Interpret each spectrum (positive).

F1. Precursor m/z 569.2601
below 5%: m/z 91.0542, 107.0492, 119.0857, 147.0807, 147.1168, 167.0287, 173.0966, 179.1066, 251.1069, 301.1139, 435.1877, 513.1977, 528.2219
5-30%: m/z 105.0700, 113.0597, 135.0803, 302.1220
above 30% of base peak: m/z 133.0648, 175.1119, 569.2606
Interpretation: Tentatively CC1(C)CCc2ccc(CN3CCC(CC4CC4)(C(=O)NCc4cc(C(F)(F)F)cc(C(F)(F)F)c4)C3)cc2O1 or a related isomer (C30H34F6N2O2, [M+H]+). (p = 0.51). Elutes at 5.5 min.
Peak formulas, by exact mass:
  569.2606 C30H35F6N2O2+ (precursor)
  513.1977 C26H27F6N2O2+ loss of C4H8
  147.1168 C11H15+
  135.0803 C9H11O+
  133.0648 C9H9O+
  113.0597 C6H9O2+
  107.0492 C7H7O+
  105.0700 C8H9+

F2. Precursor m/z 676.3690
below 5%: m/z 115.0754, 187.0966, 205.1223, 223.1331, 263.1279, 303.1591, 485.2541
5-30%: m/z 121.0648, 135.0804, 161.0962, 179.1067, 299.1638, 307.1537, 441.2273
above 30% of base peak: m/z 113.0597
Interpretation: Tentative composition C36H54NO11+. (p = 0.51). Elutes at 5.4 min.
Peak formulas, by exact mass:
  441.2273 C26H33O6+
  307.1537 C17H23O5+
  299.1638 C19H23O3+
  263.1279 C15H19O4+
  179.1067 C11H15O2+
  161.0962 C11H13O+
  135.0804 C9H11O+
  121.0648 C8H9O+
  115.0754 C6H11O2+
  113.0597 C6H9O2+

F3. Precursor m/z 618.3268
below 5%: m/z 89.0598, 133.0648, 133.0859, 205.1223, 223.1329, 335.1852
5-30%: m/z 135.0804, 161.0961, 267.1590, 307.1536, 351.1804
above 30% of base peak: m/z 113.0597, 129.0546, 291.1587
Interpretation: Tentatively C=C(C)C(=O)OCCOCC(O)COc1ccc(C(C)(C)c2ccc(OCC(O)COCCOC(=O)C(=C)C)cc2)cc1 or a related isomer (C33H44O10, [M+NH4]+). Class: Benzene and substituted derivatives. (p = 0.52). Elutes at 5.6 min.
Peak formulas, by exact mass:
  351.1804 C19H27O6+
  307.1536 C17H23O5+
  291.1587 C17H23O4+
  267.1590 C15H23O4+
  161.0961 C11H13O+
  135.0804 C9H11O+
  129.0546 C6H9O3+
  113.0597 C6H9O2+

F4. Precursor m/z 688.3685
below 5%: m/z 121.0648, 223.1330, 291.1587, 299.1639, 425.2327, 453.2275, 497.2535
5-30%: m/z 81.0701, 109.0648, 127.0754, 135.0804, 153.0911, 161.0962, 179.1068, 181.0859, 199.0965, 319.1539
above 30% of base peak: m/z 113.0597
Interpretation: Tentative composition C35H55NNaO11+. Another ion of the same compound would help confirm this. (p = 0.57). Elutes at 5.6 min.
Peak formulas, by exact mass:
  319.1539 C18H23O5+
  199.0965 C10H15O4+
  181.0859 C10H13O3+
  179.1068 C11H15O2+
  161.0962 C11H13O+
  153.0911 C9H13O2+
  135.0804 C9H11O+
  127.0754 C7H11O2+
  113.0597 C6H9O2+
  109.0648 C7H9O+
  81.0701 C6H9+

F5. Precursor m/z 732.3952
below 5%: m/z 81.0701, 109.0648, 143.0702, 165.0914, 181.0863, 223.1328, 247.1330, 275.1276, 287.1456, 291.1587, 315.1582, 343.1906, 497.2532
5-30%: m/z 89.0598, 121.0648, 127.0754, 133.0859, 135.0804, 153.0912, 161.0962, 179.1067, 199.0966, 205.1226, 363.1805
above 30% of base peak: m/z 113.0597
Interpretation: Likely formula C39H54O12 ([M+NH4]+, ion C39H58NO12+). (p = 0.79). Elutes at 5.6 min.
Peak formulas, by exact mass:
  363.1805 C20H27O6+
  343.1906 C21H27O4+
  291.1587 C17H23O4+
  247.1330 C15H19O3+
  205.1226 C13H17O2+
  199.0966 C10H15O4+
  179.1067 C11H15O2+
  161.0962 C11H13O+
  153.0912 C9H13O2+
  135.0804 C9H11O+
  133.0859 C6H13O3+
  127.0754 C7H11O2+
  121.0648 C8H9O+
  113.0597 C6H9O2+
  89.0598 C4H9O2+

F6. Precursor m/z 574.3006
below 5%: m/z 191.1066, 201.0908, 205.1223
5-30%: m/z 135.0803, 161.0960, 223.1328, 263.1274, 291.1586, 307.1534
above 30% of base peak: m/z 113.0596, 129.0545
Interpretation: Tentatively C=C(C)C(=O)OCCOCCOc1ccc(C(C)(C)c2ccc(OCCOOCCOC(=O)C(=C)C)cc2)cc1 or a related isomer (C31H40O9, [M+NH4]+). Class: Benzene and substituted derivatives. (p = 0.53). Elutes at 5.6 min.
Peak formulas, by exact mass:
  307.1534 C17H23O5+
  291.1586 C17H23O4+
  263.1274 C15H19O4+
  223.1328 C13H19O3+
  161.0960 C11H13O+
  135.0803 C9H11O+
  129.0545 C6H9O3+
  113.0596 C6H9O2+
Structure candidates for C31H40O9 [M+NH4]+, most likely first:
  C=C(C)C(=O)OCCOCCOc1ccc(C(C)(C)c2ccc(OCCOOCCOC(=O)C(=C)C)cc2)cc1 (19%)
  C=C(C)C(=O)OCCOCCOc1ccc(C(C)(C)c2ccc(OCCOCCOC(=O)C(=C)CO)cc2)cc1 (in silico) (3%)
  none of these (78%)

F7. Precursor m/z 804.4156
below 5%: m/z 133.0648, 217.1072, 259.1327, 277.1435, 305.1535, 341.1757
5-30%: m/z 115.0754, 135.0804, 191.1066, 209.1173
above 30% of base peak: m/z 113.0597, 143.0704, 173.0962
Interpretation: Fragments with one fitting formula: 143.0704 C7H11O3+, 135.0804 C9H11O+, 115.0754 C6H11O2+, 113.0597 C6H9O2+. Elutes at 5.5 min.

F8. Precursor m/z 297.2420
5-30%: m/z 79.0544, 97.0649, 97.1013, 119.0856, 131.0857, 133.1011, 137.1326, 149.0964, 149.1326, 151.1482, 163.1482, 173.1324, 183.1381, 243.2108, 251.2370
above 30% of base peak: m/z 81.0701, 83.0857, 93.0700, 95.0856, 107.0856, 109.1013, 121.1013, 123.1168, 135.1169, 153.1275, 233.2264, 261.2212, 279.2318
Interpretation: Probably FA 18:2;O, C18H32O3, as [M+H]+. (p = 0.86). Elutes at 5.6 min.
Peak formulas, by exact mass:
  279.2318 C18H31O2+ loss of H2O
  261.2212 C18H29O+ loss of 2 H2O
  251.2370 C17H31O+ loss of CH2O2
  243.2108 C18H27+ loss of 3 H2O
  233.2264 C17H29+ loss of CH2O2 + H2O
  183.1381 C11H19O2+ loss of C7H14O
  163.1482 C12H19+ loss of C6H14O3
  153.1275 C10H17O+ loss of C8H16O2
  151.1482 C11H19+ loss of C7H14O3
  149.1326 C11H17+ loss of C7H16O3
  149.0964 C10H13O+ loss of C8H20O2
  137.1326 C10H17+ loss of C8H16O3
  135.1169 C10H15+ loss of C8H18O3
  133.1011 C10H13+ loss of C8H20O3
  131.0857 C10H11+ loss of C8H22O3
  123.1168 C9H15+ loss of C9H18O3
  121.1013 C9H13+ loss of C9H20O3
  119.0856 C9H11+ loss of C9H22O3
  109.1013 C8H13+ loss of C10H20O3
  107.0856 C8H11+ loss of C10H22O3
  97.1013 C7H13+
  97.0649 C6H9O+
  95.0856 C7H11+
  93.0700 C7H9+
  83.0857 C6H11+
  81.0701 C6H9+
  79.0544 C6H7+

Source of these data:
Organism or sample type: Homo sapiens
Acquired on: Q Exactive
Clinical group: no disease reported
Method: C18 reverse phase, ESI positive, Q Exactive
Material: tooth powder
Extract: methanol-water (1:1)
Project: phase2 1000 teeth
